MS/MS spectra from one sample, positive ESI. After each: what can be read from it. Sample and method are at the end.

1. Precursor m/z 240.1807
87.0443 70 C4H7O2+
89.0598 527 C4H9O2+
99.0440 125 C5H7O2+
127.0391 94
133.0860 283
159.0660 79
173.0811 73
195.1233 999 C8H19O5+ loss of C2H7N
222.1476 83
223.1079 126
ID: Ion C10H26NO5+, likely [M+NH4]+ of C10H22O5; structure open. (p = 0.90). RT 96 s.

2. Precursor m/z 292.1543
83.0494 13 C5H7O+
134.0364 21 C8H6O2+•
213.9691 21
214.9525 14
231.9789 49
239.0917 14
247.1087 14
274.1086 21
274.1445 29 C16H20NO3+ loss of H2O
292.1555 999 C16H22NO4+ (precursor)
ID: Ion C16H22NO4+, likely [M+H]+ of C16H21NO4; structure open. (p = 0.76). RT 96 s.
Candidates for C16H21NO4 [M+H]+, with the chance of each: 4-cyano-4-(3,4-dimethoxyphenyl)-5-methylhexanoic acid, COc1ccc(C(C#N)(CCC(=O)O)C(C)C)cc1OC: 13%; Cc1cc(C)c2c(c1)N(CCC(=O)O)C(=O)C(C(C)C)O2: 5%; other: 82%

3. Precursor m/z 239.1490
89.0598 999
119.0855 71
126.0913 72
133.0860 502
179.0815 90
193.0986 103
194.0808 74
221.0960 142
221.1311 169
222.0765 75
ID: Low-mass fragments fit 133.0860 C6H13O3+, 126.0913 C7H12NO+, 89.0598 C4H9O2+. Formula candidates: C10H23O6+, score 0.40. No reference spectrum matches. RT 97 s.

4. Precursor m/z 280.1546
111.0440 24 C6H7O2+
134.0961 20 C9H12N+
153.0549 18 C8H9O3+
220.1331 17 C13H18NO2+ loss of C2H4O2
234.1498 19 C14H20NO2+ loss of CH2O2
235.1081 18
262.1086 34
262.1447 30 C15H20NO3+ loss of H2O
263.1022 16
280.1551 999 C15H22NO4+ (precursor)
ID: The ion is C15H22NO4+. (p = 0.98). RT 100 s.

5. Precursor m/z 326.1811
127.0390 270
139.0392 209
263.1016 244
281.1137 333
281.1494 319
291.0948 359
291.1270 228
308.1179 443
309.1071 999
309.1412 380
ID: No formula scored well. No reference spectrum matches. RT 100 s.

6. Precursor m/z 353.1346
289.1178 107 C15H17N2O4+ loss of CH2O2 + H2O
293.1137 102 C14H17N2O5+ loss of C2H4O2
307.1288 120 C15H19N2O5+ loss of CH2O2
308.1150 146
317.1136 102 C16H17N2O5+ loss of 2 H2O
335.0866 121
335.1241 447 C16H19N2O6+ loss of H2O
335.1611 98
336.1145 292
353.1345 999 C16H21N2O7+ (precursor)
ID: Ion formula probably C16H21N2O7+. (p = 0.87). RT 100 s.

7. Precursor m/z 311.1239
136.0757 143 C8H10NO+
209.1177 221 C12H17O3+
237.1109 159
248.0919 132 C13H14NO4+ loss of CH5NO2
265.1184 205 C13H17N2O4+ loss of CH2O2
275.1054 115
293.1134 531 C14H17N2O5+ loss of H2O
293.1523 128
294.0986 275
311.1245 999 C14H19N2O6+ (precursor)
ID: Ion C14H19N2O6+, likely [M+H]+ of C14H18N2O6; structure open. (p = 0.83). RT 101 s.

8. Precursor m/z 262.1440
126.0551 12 C6H8NO2+
152.0708 12 C8H10NO2+
201.9495 15
212.0919 14
216.1031 20 C13H14NO2+ loss of C2H6O
218.1187 14 C13H16NO2+ loss of C2H4O
227.0912 12
244.0973 19
244.1356 21
262.1442 999 C15H20NO3+ (precursor)
ID: Ion formula probably C15H20NO3+. (p = 0.81). RT 102 s.

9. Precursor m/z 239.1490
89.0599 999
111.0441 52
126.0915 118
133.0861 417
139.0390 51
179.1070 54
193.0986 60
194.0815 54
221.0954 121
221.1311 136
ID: Low-mass fragments fit 133.0861 C6H13O3+, 126.0915 C7H12NO+, 89.0599 C4H9O2+. No formula scored well. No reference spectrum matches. RT 103 s.

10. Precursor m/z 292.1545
95.0495 14 C6H7O+
139.0754 15 C8H11O2+
232.1338 17 C14H18NO2+ loss of C2H4O2
246.1131 16 C14H16NO3+ loss of C2H6O
247.1084 16
257.1009 16
274.1092 22
274.1452 21
275.1063 16
292.1557 999 C16H22NO4+ (precursor)
ID: Ion C16H22NO4+, likely [M+H]+ of C16H21NO4; structure open. (p = 0.80). RT 103 s.
Candidates for C16H21NO4 [M+H]+, with the chance of each: 4-cyano-4-(3,4-dimethoxyphenyl)-5-methylhexanoic acid, COc1ccc(C(C#N)(CCC(=O)O)C(C)C)cc1OC: 20%; other: 80%

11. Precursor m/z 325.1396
209.1164 87
263.1033 88 C13H15N2O4+ loss of C2H6O2
279.1345 112 C14H19N2O4+ loss of CH2O2
280.1207 82
281.1128 77 C13H17N2O5+ loss of C2H4O
289.1183 110 C15H17N2O4+ loss of 2 H2O
307.0931 160
307.1295 345 C15H19N2O5+ loss of H2O
308.1160 191
325.1411 999 C15H21N2O6+ (precursor)
ID: Ion C15H21N2O6+, likely [M+H]+ of C15H20N2O6; structure open. (p = 0.78). RT 105 s.

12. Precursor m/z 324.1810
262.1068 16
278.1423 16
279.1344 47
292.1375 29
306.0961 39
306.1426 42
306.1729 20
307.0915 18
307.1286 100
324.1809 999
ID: Ion formula probably C17H26NO5+. Another ion of the same compound would help confirm this. RT 106 s.

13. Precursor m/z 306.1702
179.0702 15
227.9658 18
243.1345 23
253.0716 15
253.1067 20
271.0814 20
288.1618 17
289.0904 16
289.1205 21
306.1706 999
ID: Ion formula probably C17H24NO4+. RT 106 s.

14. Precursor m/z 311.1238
136.0760 265 C8H10NO+
153.1024 155 C8H13N2O+
209.1174 163 C12H17O3+
237.1101 150
265.1190 189 C13H17N2O4+ loss of CH2O2
293.1130 510 C14H17N2O5+ loss of H2O
293.1539 251
294.0967 234 C14H16NO6+ loss of NH3
294.1415 133
311.1245 999 C14H19N2O6+ (precursor)
ID: Ion C14H19N2O6+, likely [M+H]+ of C14H18N2O6; structure open. (p = 0.72). RT 107 s.

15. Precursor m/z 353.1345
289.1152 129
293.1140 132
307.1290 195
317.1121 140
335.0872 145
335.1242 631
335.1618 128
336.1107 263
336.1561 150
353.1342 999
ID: The ion is C16H21N2O7+. RT 108 s.

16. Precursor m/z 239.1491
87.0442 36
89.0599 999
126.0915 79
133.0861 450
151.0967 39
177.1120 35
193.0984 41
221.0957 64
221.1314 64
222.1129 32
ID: Formula candidates: C10H23O6+, score 0.68. If right, neutral C10H22O6, [M+H]+. If C10H23O6+: main product ions: 133.0861 C6H13O3+, 89.0599 C4H9O2+. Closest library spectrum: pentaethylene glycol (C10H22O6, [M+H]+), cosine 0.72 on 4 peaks; too weak to name it. RT 109 s.

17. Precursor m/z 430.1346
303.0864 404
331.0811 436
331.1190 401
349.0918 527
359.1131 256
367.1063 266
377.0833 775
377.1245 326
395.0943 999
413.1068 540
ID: Ion C18H24NO11+, likely [M+NH4]+ of C18H20O11; structure open. RT 110 s.

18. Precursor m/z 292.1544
95.0493 14 C6H7O+
115.0389 14 C5H7O3+
232.1340 17 C14H18NO2+ loss of C2H4O2
242.1018 14
246.1138 14
246.1492 15 C15H20NO2+ loss of CH2O2
274.1094 31
274.1456 36
275.1046 23
292.1559 999 C16H22NO4+ (precursor)
ID: Ion C16H22NO4+, likely [M+H]+ of C16H21NO4; structure open. (p = 0.79). RT 111 s.
Candidates for C16H21NO4 [M+H]+, with the chance of each: 4-cyano-4-(3,4-dimethoxyphenyl)-5-methylhexanoic acid, COc1ccc(C(C#N)(CCC(=O)O)C(C)C)cc1OC: 10%; other: 90%

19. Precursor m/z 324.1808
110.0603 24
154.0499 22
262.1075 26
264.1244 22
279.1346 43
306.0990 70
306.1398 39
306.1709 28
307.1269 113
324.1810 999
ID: Ion formula probably C17H26NO5+. Another ion of the same compound would help confirm this. RT 112 s.

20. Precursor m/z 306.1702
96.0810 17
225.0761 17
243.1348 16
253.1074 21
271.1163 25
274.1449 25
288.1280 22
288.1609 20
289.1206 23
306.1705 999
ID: The ion is C17H24NO4+. RT 112 s.

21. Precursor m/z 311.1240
209.1166 143 C12H17O3+
248.0912 130 C13H14NO4+ loss of CH5NO2
249.1238 127 C13H17N2O3+ loss of CH2O3
265.1186 239 C13H17N2O4+ loss of CH2O2
275.1032 119 C14H15N2O4+ loss of 2 H2O
293.1132 561 C14H17N2O5+ loss of H2O
293.1494 221
294.0957 211
294.1451 129
311.1245 999 C14H19N2O6+ (precursor)
ID: Ion C14H19N2O6+, likely [M+H]+ of C14H18N2O6; structure open. (p = 0.85). RT 113 s.

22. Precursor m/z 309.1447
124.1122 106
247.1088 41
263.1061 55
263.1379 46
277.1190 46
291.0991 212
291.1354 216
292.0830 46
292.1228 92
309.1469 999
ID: Losses from the precursor: H2O to 291.1354, CH4O to 277.1190. Low-mass fragments fit 124.1122 C8H14N+. No formula scored well. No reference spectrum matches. RT 114 s.

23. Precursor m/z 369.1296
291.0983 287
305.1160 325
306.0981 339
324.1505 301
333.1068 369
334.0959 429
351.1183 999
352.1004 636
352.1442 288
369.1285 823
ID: The ion is C16H21N2O8+. This scan alone may not settle the call. RT 114 s.

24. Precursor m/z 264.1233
128.0706 19 C6H10NO2+
160.1110 19
196.0958 21
214.1070 31 C10H16NO4+ loss of C4H2
218.1176 39 C13H16NO2+ loss of CH2O2
222.1128 27 C12H16NO3+ loss of C2H2O
246.1113 60
246.1494 21
247.1073 19
264.1237 999 C14H18NO4+ (precursor)
ID: The ion is C14H18NO4+. (p = 1.00). RT 114 s.

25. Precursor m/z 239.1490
87.0443 49 C4H7O2+
89.0599 999 C4H9O2+
101.0600 37
133.0861 450 C6H13O3+
139.0391 31
151.0975 34
177.1127 38
221.0932 57
221.1305 47
ID: Likely pentaethylene glycol, OCCOCCOCCOCCOCCO (C10H22O6, [M+H]+). (p = 0.82). RT 116 s.
Candidates for C10H22O6 [M+H]+, with the chance of each: pentaethylene glycol, OCCOCCOCCOCCOCCO: 82%; other: 18%

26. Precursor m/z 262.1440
142.0501 29 C6H8NO3+
152.0710 16 C8H10NO2+
153.0545 20 C8H9O3+
170.0814 18 C8H12NO3+ loss of C7H8
215.9845 26
220.1180 18
227.0921 17
230.1025 14
244.1346 33
262.1443 999 C15H20NO3+ (precursor)
ID: The ion is C15H20NO3+. (p = 1.00). RT 117 s.

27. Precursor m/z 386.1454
85.0287 287 C4H5O2+
111.0443 268 C6H7O2+
259.0968 298 C15H15O4+
287.0913 389 C16H15O5+ loss of CH9NO4
305.1033 542
323.1172 380
333.0980 559 C17H17O7+ loss of 2 H2O + NH3
351.0710 402
351.1103 999
369.1222 757
ID: Ion C17H24NO9+, likely [M+NH4]+ of C17H20O9; structure open. (p = 0.95). RT 117 s.

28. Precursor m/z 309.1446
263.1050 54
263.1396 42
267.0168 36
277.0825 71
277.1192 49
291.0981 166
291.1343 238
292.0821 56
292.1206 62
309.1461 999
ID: The ion is C15H21N2O5+. This scan alone may not settle the call. RT 119 s.

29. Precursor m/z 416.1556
317.1023 495 C17H17O6+ loss of CH9NO4
335.0766 521 C16H15O8+ loss of C2H11NO2
335.1133 775 C17H19O7+ loss of CH7NO3
345.0975 470 C18H17O7+ loss of H9NO3
363.0711 468
363.1085 868 C18H19O8+ loss of 2 H2O + NH3
381.0812 672
381.1197 999
399.0920 381
399.1372 419
ID: Ion C18H26NO10+, likely [M+NH4]+ of C18H22O10; structure open. (p = 0.98). RT 120 s.

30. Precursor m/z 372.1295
273.1136 315
291.0876 555 C15H15O6+ loss of CH7NO3
291.1240 283
309.1003 503
319.0823 550 C16H15O7+ loss of 2 H2O + NH3
319.1189 478
337.0941 999
337.1303 465
354.1179 304 C16H20NO8+ loss of H2O
355.1020 832 C16H19O9+ loss of NH3
ID: The ion is C16H22NO9+. (p = 1.00). RT 121 s.

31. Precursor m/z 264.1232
111.0444 41 C6H7O2+
128.0707 47 C6H10NO2+
196.0967 35 C10H14NO3+ loss of C4H4O
204.1011 32 C12H14NO2+ loss of C2H4O2
214.1069 42 C10H16NO4+ loss of C4H2
218.1174 58 C13H16NO2+ loss of CH2O2
232.1179 46
246.1116 82
247.1075 28
264.1238 999 C14H18NO4+ (precursor)
ID: The ion is C14H18NO4+. (p = 1.00). RT 122 s.

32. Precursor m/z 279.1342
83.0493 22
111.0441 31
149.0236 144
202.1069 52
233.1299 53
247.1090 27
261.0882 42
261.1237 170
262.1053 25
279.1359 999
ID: Losses from the precursor: H2O to 261.1237, CH4O to 247.1090, CH2O2 to 233.1299. Low-mass fragments fit 111.0441 C6H7O2+, 83.0493 C5H7O+. No formula scored well. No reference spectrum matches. RT 122 s.

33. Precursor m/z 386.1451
259.0972 266 C15H15O4+
287.0920 361 C16H15O5+ loss of CH9NO4
305.1036 553
315.0869 256 C17H15O6+ loss of H9NO3
323.1169 389
333.0981 545 C17H17O7+ loss of 2 H2O + NH3
333.1342 253
351.0709 273
351.1097 999
369.1205 704
ID: Ion C17H24NO9+, likely [M+NH4]+ of C17H20O9; structure open. (p = 0.96). RT 123 s.

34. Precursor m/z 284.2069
89.0599 579 C4H9O2+
133.0860 512 C6H13O3+
177.1128 68
220.0970 86
222.1132 58
238.1062 88
239.1498 999 C10H23O6+ loss of C2H7N
266.1026 176
266.1418 85
267.1332 226
ID: Ion C12H30NO6+, likely [M+NH4]+ of C12H26O6; structure open. Class: Organooxygen compounds. (p = 0.89). RT 124 s.
Candidates for C12H26O6 [M+NH4]+, with the chance of each: 3,6,9,12,15-Pentaoxaheptadecan-1-ol, CCOCCOCCOCCOCCOCCO: 41%; other: 59%

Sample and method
Source given for the study: Ocean Environmental Samples
Acquired on: Q Exactive
Study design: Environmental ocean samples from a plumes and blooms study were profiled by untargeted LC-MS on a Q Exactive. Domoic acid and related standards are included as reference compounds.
Method: Q Exactive LC-MS
Title: 220420 PlumesBlooms EnvMetabOrbi
Keywords: Ocean
Repository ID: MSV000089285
